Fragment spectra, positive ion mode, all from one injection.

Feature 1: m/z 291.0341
* 158.9764 -> 1.00 "C7H5Cl2+";
* 145.0650 -> 0.41 "C10H9O+";
* 291.0340 -> 0.28 "C16H13Cl2O+ (precursor)";
* 160.9734 -> 0.23;
* 107.0493 -> 0.17 "C7H7O+";
* 159.9797 -> 0.08;
* 196.9925 -> 0.04;
* 146.0683 -> 0.03;
* 274.2166 -> 0.03;
* 195.1384 -> 0.03;
* 95.0856 -> 0.03;
* 166.0861 -> 0.02;
* 209.1538 -> 0.02;
* 117.0699 -> 0.02;
* 168.1023 -> 0.02;
* 111.0806 -> 0.02;
* 169.0862 -> 0.02;
* 132.0572 -> 0.02
What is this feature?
Tentative composition C16H13Cl2O+. Retention time: 217 s.

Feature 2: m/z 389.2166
* 149.0236 -> 1.00 "C8H5O3+";
* 255.1591 -> 0.61 "C14H23O4+";
* 237.1487 -> 0.42 "C14H21O3+";
* 95.0856 -> 0.26 "C7H11+";
* 71.0859 -> 0.25 "C5H11+";
* 219.1383 -> 0.22;
* 135.0808 -> 0.22 "C9H11O+";
* 191.1434 -> 0.21 "C13H19O+";
* 107.0856 -> 0.20 "C8H11+";
* 97.0649 -> 0.18 "C6H9O+";
* 291.1955 -> 0.18 "C18H27O3+ loss of CH6O5";
* 173.1325 -> 0.18 "C13H17+";
* 123.0807 -> 0.17 "C8H11O+";
* 81.0700 -> 0.17 "C6H9+";
* 201.1278 -> 0.17 "C14H17O+";
* 125.0964 -> 0.16 "C8H13O+";
* 167.1068 -> 0.16 "C10H15O2+";
* 319.1912 -> 0.16
Identity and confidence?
Ion C19H33O8+, likely [M+H]+ of C19H32O8; structure open. Retention time: 225 s.

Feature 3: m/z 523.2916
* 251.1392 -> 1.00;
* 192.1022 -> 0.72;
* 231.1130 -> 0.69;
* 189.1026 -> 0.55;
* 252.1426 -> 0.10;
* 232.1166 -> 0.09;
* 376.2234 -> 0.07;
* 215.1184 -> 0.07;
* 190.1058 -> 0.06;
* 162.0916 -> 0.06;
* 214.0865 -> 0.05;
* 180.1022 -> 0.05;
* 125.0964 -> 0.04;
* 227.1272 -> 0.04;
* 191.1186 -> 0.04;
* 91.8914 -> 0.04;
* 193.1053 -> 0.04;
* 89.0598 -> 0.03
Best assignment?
Tentative formulas, best first: C29H39N4O5+ (97% of fragment height). Retention time: 232 s.

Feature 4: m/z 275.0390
* 158.9764 -> 1.00 "C7H5Cl2+";
* 160.9734 -> 0.30;
* 129.0701 -> 0.18 "C10H9+";
* 91.0543 -> 0.12 "C7H7+";
* 275.0390 -> 0.11 "C16H13Cl2+ (precursor)";
* 159.9797 -> 0.08;
* 196.9923 -> 0.02;
* 130.0735 -> 0.01;
* 115.0544 -> 0.01
Which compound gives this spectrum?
Tentative composition C16H13Cl2+. Retention time: 235 s.

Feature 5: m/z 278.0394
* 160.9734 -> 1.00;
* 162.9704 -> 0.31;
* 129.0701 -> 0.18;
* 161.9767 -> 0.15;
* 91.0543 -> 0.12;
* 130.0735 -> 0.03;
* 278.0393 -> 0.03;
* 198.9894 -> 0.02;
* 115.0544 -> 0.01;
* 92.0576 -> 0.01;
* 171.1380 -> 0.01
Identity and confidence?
Likely inorganic or metal-containing ion. Retention time: 236 s.

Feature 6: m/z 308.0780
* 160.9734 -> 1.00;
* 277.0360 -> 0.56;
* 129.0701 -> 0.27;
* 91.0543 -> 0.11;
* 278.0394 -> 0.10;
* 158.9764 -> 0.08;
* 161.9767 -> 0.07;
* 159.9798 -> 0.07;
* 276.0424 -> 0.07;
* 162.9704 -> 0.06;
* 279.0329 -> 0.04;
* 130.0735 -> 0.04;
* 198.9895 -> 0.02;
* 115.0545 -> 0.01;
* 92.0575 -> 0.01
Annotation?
Mass differences fit CH5N to 277.0360. Fragments with one fitting formula: 129.0701 C10H9+, 91.0543 C7H7+. Tentative formulas, best first: C15H18NO2S2+ (59% of fragment height). Retention time: 239 s.

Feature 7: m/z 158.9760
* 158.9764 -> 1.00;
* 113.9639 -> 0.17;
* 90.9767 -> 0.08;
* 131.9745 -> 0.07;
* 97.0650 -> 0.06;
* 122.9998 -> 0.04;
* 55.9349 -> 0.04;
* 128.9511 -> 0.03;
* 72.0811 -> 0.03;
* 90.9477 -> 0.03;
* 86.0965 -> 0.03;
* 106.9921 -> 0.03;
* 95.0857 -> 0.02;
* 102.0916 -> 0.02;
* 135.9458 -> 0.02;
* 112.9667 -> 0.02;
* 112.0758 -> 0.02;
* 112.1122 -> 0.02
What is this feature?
Mass differences fit HCl to 122.9998. Retention time: 239 s.

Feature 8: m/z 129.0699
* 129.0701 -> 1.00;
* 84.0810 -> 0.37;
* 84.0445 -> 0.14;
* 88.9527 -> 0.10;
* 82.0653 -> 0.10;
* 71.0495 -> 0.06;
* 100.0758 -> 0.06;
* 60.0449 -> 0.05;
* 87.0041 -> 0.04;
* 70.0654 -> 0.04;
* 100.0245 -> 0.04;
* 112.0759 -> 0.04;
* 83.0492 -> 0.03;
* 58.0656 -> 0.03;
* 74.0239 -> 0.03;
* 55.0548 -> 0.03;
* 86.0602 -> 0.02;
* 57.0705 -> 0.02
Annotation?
Fragments with one fitting formula: 55.0548 C4H7+. Retention time: 240 s.

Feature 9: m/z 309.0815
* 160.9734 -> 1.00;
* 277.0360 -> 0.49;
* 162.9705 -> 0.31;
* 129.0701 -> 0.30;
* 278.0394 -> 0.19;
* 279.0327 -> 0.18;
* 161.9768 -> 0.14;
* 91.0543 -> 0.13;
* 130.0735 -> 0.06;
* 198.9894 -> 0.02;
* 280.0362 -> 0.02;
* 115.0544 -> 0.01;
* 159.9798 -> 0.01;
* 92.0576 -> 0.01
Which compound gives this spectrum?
Fragments with one fitting formula: 91.0543 C7H7+. Retention time: 240 s.

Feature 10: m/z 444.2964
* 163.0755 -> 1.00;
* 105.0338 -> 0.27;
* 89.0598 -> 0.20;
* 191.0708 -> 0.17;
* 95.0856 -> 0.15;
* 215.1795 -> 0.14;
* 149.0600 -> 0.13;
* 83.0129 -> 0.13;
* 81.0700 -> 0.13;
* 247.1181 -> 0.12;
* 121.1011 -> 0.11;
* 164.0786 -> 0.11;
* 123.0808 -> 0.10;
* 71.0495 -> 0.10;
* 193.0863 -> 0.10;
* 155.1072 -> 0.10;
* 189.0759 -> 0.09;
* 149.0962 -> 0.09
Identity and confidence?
Tentative formulas, best first: C23H42NO7+ (96% of fragment height). Under C23H42NO7+: assigned ions: 247.1181 C11H19O6+, 215.1795 C16H23+, 193.0863 C11H13O3+, 191.0708 C11H11O3+, 189.0759 C8H13O5+, 163.0755 C10H11O2+, 155.1072 C9H15O2+, 149.0962 C10H13O+, 149.0600 C9H9O2+, 123.0808 C8H11O+, 121.1011 C9H13+, 105.0338 C7H5O+, 95.0856 C7H11+, 89.0598 C4H9O2+, 83.0129 C4H3O2+, 81.0700 C6H9+, 71.0495 C4H7O+. Retention time: 258 s.

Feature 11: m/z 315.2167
* 149.0600 -> 1.00 "C9H9O2+";
* 81.0702 -> 0.23 "C6H9+";
* 95.0857 -> 0.21 "C7H11+";
* 109.1017 -> 0.18 "C8H13+";
* 251.2015 -> 0.17 "C16H27O2+ loss of CH2O2 + H2O";
* 105.0338 -> 0.16 "C7H5O+";
* 93.0701 -> 0.15 "C7H9+";
* 279.1964 -> 0.14 "C17H27O3+ loss of 2 H2O";
* 91.0543 -> 0.10 "C7H7+";
* 111.0806 -> 0.10 "C7H11O+";
* 121.1017 -> 0.09 "C9H13+";
* 64.9778 -> 0.09;
* 153.0916 -> 0.09 "C9H13O2+";
* 281.1749 -> 0.09 "C16H25O4+ loss of CH6O";
* 90.9768 -> 0.09;
* 261.1843 -> 0.09 "C17H25O2+ loss of 3 H2O";
* 125.0968 -> 0.08 "C8H13O+";
* 202.1564 -> 0.07
What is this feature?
Tentative composition C17H31O5+. Retention time: 258 s.

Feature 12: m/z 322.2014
* 199.1697 -> 1.00 "C12H23O2+";
* 81.0700 -> 0.10 "C6H9+";
* 200.1734 -> 0.09;
* 246.8792 -> 0.08;
* 139.1123 -> 0.08 "C9H15O+";
* 304.1904 -> 0.08 "C18H26NO3+ loss of H2O";
* 95.0856 -> 0.07 "C7H11+";
* 223.1320 -> 0.07;
* 93.0702 -> 0.07 "C7H9+";
* 248.9859 -> 0.07;
* 129.8937 -> 0.06;
* 246.9163 -> 0.06;
* 122.0965 -> 0.06 "C8H12N+";
* 257.0677 -> 0.06;
* 122.0050 -> 0.05;
* 55.0546 -> 0.05 "C4H7+";
* 202.2419 -> 0.05;
* 57.0702 -> 0.05 "C4H9+"
Identity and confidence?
Tentative composition C18H28NO4+. Retention time: 260 s.

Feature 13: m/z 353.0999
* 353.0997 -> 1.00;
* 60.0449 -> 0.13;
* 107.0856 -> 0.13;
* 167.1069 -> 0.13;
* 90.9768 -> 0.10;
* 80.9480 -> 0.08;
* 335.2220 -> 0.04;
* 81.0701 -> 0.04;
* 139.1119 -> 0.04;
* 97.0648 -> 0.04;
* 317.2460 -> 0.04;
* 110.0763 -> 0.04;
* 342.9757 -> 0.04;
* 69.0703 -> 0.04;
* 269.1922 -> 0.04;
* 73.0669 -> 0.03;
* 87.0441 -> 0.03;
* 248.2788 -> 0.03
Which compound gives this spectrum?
Tentative composition C18H18NaO6+. A better scan would help confirm this. Retention time: 262 s.

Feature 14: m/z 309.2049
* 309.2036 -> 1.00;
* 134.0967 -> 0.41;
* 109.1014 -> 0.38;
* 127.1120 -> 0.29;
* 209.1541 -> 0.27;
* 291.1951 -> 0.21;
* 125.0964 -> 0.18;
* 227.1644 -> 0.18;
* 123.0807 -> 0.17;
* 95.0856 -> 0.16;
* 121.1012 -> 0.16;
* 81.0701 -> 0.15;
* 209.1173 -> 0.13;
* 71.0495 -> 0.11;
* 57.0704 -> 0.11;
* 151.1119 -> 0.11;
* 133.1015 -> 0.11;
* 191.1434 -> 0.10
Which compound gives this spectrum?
Mass differences fit H2O to 291.1951. Fragments with one fitting formula: 151.1119 C10H15O+, 134.0967 C9H12N+, 133.1015 C10H13+, 127.1120 C8H15O+, 125.0964 C8H13O+, 123.0807 C8H11O+, 121.1012 C9H13+, 109.1014 C8H13+, 95.0856 C7H11+, 81.0701 C6H9+, 71.0495 C4H7O+, 57.0704 C4H9+. Retention time: 278 s.

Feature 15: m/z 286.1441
* 201.0551 -> 1.00 "C12H9O3+ loss of C5H11N";
* 286.1439 -> 0.72 "C17H20NO3+ (precursor)";
* 135.0444 -> 0.20 "C8H7O2+";
* 267.1953 -> 0.15;
* 69.0702 -> 0.10 "C5H9+";
* 202.0583 -> 0.09;
* 249.1852 -> 0.08;
* 151.1121 -> 0.08 "C10H15O+";
* 270.2068 -> 0.08;
* 109.1014 -> 0.07 "C8H13+";
* 95.0857 -> 0.06 "C7H11+";
* 143.0493 -> 0.06 "C10H7O+";
* 111.1169 -> 0.06 "C8H15+";
* 71.0858 -> 0.05 "C5H11+";
* 81.0700 -> 0.05 "C6H9+";
* 107.0857 -> 0.04 "C8H11+";
* 121.1014 -> 0.04 "C9H13+";
* 99.0805 -> 0.04
What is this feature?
Ion formula C17H20NO3+; adduct and structure open. Class: Benzodioxoles. A better scan would help confirm this. Retention time: 279 s.

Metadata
Species: Homo sapiens
Instrument: Q Exactive
Study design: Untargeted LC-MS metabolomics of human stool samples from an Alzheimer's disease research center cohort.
Material: stool
Data set: U19 Stanford ADRC Samples
MassIVE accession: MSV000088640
